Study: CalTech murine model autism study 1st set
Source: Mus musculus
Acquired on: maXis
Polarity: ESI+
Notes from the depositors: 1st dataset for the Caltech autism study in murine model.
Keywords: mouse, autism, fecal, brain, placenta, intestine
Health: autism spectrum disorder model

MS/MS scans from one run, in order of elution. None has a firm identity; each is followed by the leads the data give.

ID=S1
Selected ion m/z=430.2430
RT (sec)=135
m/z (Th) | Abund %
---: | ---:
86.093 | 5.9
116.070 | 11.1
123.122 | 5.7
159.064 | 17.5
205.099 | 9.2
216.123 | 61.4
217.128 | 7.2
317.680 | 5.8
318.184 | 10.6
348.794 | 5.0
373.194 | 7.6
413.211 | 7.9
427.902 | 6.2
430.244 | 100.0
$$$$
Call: [M+H]+ of C21H35NO8, probably COC(=O)CCC(=O)OCCN1C(C)(C)CC(OC(=O)CCC(=O)OC)CC1(C)C. This scan alone may not settle the call.
Chance of each structure for C21H35NO8 [M+H]+: COC(=O)CCC(=O)OCCN1C(C)(C)CC(OC(=O)CCC(=O)OC)CC1(C)C, p=0.73 | not listed, p=0.27

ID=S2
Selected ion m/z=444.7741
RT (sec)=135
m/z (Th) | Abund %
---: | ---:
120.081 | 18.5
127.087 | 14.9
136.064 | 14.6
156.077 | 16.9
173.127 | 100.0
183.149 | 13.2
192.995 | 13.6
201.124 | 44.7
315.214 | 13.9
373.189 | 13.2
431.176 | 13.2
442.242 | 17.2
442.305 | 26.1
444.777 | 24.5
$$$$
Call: Low-mass fragments fit 127.087 C6H11N2O+, 120.081 C8H10N+. Possible markers: 120.081 (phenylalanine immonium). No confident formula. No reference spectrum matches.

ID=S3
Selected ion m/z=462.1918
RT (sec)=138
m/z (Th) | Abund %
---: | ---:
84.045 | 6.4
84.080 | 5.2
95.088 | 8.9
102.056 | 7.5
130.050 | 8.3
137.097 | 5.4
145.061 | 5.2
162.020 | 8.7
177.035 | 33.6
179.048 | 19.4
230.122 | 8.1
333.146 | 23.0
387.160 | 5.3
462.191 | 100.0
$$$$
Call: Precursor loses C2H5NO2 to 387.160, C5H7NO3 to 333.146. Tentative composition C19H32N3O8S+. This scan alone may not settle the call.

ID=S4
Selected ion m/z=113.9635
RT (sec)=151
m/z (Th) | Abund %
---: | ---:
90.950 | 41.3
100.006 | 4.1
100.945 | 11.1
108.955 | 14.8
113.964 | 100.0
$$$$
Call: Reads as iron adduct ion (FeC2H4NO+).

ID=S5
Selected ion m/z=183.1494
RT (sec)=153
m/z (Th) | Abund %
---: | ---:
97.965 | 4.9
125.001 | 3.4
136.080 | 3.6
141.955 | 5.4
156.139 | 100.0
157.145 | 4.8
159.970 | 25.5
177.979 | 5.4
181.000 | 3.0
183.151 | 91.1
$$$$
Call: Precursor loses HCN to 156.139. Low-mass fragments fit 156.139 C9H18NO+. No confident formula. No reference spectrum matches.

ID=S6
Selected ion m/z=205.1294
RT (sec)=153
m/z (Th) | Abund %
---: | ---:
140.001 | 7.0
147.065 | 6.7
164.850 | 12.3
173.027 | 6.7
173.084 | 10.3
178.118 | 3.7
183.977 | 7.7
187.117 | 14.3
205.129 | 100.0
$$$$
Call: Precursor loses HCN to 178.118. The ion is C10H18N2NaO+. This ion alone may not settle the call.

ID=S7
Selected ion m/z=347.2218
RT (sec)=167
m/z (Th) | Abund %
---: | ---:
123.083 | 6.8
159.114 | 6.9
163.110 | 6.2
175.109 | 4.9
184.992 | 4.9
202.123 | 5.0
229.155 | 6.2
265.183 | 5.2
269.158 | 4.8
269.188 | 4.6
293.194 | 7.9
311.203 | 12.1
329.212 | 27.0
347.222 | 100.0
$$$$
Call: Precursor loses H2O to 329.212. The ion is C21H31O4+.

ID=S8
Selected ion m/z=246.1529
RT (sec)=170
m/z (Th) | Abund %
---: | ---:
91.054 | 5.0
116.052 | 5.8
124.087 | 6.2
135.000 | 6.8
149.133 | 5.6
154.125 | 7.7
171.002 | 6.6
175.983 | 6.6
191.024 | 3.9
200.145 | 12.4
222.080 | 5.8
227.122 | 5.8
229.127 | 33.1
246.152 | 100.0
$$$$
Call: Precursor loses NH3 to 229.127. The ion is C12H24NO2S+. This scan alone may not settle the call.

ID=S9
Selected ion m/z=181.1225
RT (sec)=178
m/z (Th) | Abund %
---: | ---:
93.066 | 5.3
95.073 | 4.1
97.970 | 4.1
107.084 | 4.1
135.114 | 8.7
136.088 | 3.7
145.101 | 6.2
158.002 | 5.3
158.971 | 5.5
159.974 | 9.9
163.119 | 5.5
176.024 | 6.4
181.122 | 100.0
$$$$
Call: Precursor loses 2 H2O to 145.101. Likely formula C11H16O2 ([M+H]+, ion C11H17O2+).

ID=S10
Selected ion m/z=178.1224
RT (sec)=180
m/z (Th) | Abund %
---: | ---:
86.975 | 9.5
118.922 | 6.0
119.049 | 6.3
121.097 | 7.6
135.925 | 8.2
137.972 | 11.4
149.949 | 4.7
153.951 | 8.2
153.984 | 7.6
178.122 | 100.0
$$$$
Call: Precursor loses C3H9N to 119.049. Tentative composition C11H16NO+.

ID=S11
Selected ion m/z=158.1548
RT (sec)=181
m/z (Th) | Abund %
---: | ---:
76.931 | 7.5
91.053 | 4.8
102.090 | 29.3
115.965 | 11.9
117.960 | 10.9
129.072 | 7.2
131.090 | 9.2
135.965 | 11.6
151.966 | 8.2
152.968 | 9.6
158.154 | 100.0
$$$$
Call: Tentative composition C9H20NO+. This scan alone may not settle the call.

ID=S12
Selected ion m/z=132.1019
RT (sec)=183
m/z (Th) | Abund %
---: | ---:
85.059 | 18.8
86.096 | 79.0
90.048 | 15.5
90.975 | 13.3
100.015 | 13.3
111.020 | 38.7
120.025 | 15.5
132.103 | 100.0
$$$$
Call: Precursor loses CH2O2 to 86.096. Low-mass fragments fit 86.096 C5H12N+. Possible markers: 86.096 (leucine or isoleucine immonium). No confident formula. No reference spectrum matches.

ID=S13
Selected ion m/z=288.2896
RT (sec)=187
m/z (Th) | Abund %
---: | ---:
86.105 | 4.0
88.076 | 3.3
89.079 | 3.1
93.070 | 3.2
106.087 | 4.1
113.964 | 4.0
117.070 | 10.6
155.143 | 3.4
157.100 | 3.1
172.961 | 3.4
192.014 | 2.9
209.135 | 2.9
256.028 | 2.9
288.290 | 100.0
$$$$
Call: The ion is C17H38NO2+.

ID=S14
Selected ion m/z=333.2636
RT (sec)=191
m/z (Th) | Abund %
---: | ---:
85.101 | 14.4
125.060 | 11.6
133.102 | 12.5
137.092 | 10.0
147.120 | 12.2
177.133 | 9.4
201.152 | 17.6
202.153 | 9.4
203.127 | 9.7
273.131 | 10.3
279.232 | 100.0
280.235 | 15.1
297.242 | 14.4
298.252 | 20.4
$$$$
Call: Precursor loses 2 H2O to 297.242, 3 H2O to 279.232. Tentative composition C18H37O5+.

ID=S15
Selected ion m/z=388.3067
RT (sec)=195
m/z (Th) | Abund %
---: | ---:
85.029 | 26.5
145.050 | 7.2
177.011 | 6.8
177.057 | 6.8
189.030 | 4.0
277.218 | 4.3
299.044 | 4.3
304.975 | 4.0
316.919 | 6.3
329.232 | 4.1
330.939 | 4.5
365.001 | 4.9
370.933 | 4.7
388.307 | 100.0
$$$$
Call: Precursor loses C3H9N to 329.232. Tentative composition C21H42NO5+.

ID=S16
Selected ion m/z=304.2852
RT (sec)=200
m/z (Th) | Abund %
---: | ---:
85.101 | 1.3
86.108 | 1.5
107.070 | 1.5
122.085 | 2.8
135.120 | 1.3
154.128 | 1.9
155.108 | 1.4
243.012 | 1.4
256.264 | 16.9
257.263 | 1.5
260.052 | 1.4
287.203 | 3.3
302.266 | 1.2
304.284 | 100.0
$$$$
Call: Tentative composition C17H38NO3+. This scan alone may not settle the call.

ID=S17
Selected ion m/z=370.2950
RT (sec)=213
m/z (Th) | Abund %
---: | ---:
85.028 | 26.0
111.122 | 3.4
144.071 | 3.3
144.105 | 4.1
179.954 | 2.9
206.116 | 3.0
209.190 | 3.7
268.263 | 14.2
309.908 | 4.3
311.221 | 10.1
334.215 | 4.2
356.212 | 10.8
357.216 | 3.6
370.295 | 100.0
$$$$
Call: Precursor loses C3H9N to 311.221. Tentative composition C21H40NO4+.

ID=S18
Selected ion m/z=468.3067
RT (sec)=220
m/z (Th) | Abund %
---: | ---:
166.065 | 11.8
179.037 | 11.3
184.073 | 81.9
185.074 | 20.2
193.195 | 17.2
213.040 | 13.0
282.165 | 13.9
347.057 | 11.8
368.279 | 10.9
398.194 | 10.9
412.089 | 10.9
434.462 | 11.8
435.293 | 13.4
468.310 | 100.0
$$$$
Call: Tentative composition C22H47NO7P+.

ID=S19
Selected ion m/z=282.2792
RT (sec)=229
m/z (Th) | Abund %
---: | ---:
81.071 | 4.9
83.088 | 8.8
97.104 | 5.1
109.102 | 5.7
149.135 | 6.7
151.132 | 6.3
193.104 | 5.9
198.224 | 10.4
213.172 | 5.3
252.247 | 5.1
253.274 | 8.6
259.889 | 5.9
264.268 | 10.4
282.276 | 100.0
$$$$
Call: Precursor loses H2O to 264.268. Likely formula C18H35NO ([M+H]+, ion C18H36NO+).

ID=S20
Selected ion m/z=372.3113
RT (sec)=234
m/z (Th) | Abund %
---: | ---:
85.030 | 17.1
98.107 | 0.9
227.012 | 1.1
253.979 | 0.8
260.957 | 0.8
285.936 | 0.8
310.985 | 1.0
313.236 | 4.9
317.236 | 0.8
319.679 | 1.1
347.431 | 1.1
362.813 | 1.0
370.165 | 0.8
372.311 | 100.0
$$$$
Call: Precursor loses C3H9N to 313.236. Tentative composition C21H42NO4+.

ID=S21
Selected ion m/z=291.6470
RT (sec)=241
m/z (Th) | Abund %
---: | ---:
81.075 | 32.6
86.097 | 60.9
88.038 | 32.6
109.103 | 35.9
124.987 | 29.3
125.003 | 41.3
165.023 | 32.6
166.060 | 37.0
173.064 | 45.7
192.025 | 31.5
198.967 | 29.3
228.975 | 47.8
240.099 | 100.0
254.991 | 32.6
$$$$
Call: Low-mass fragments fit 88.038 C3H6NO2+, 86.097 C5H12N+. Possible markers: 86.097 (leucine or isoleucine immonium). No confident formula. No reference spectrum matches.

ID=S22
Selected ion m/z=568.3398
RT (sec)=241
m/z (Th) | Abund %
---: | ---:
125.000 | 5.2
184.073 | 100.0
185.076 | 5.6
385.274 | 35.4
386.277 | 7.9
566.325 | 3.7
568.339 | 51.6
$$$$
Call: Assigned ions: 385.274 C25H37O3+, 184.073 C5H15NO4P+. Likely formula C30H50NO7P ([M+H]+, ion C30H51NO7P+).

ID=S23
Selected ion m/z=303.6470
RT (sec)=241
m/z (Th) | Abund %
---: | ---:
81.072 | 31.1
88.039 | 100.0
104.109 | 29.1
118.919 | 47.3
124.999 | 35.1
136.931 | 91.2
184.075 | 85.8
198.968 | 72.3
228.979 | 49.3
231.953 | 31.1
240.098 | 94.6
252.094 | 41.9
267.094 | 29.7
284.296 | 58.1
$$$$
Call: Low-mass fragments fit 88.039 C3H6NO2+. No confident formula. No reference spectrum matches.

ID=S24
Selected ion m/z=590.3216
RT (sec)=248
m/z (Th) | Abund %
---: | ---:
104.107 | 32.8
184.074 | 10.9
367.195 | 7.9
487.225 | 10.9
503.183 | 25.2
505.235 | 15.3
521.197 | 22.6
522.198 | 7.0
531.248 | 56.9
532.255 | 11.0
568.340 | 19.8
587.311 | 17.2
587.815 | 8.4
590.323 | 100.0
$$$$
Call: Precursor loses C3H9N to 531.248. Tentative composition C30H50NNaO7P+. This scan alone may not settle the call.

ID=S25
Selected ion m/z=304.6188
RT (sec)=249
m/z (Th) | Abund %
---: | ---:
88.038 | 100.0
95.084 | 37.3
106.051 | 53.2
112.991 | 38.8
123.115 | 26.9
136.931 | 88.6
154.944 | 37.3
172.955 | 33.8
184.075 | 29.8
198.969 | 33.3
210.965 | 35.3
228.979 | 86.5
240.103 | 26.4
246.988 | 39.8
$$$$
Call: Low-mass fragments fit 88.038 C3H6NO2+. No confident formula. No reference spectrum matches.

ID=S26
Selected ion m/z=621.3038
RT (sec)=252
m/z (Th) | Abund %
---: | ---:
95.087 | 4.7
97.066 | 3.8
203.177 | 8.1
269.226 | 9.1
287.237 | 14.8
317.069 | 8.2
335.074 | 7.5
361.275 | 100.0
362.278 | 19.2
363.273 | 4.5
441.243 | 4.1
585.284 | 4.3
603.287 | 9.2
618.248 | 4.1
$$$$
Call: The ion is C29H50O12P+.

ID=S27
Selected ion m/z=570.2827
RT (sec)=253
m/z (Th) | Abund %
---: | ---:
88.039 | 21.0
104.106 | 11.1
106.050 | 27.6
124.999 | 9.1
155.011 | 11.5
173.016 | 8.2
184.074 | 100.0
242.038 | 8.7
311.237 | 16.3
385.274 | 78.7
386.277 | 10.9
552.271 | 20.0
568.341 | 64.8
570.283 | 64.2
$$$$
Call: Precursor loses H2O to 552.271. Tentatively the lipid LPS 22:6 (C28H44NO9P, [M+H]+).

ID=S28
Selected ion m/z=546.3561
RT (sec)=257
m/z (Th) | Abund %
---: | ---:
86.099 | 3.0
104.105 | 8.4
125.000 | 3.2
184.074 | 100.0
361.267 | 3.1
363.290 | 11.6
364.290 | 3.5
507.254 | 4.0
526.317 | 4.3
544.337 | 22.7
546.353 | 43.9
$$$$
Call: Likely formula C28H52NO7P ([M+H]+, ion C28H53NO7P+). This scan alone may not settle the call.

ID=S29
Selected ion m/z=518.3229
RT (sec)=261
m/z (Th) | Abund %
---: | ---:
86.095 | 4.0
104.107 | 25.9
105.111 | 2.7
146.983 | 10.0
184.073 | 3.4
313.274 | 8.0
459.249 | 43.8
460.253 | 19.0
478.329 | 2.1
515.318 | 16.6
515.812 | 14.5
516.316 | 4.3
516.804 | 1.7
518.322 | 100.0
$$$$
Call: Precursor loses C3H9N to 459.249. Assigned ions: 459.249 C21H41NaO7P+, 146.983 C4H4O4P+, 104.107 C5H14NO+. Likely the lipid LPC 16:0 (C24H50NO7P, [M+Na]+).
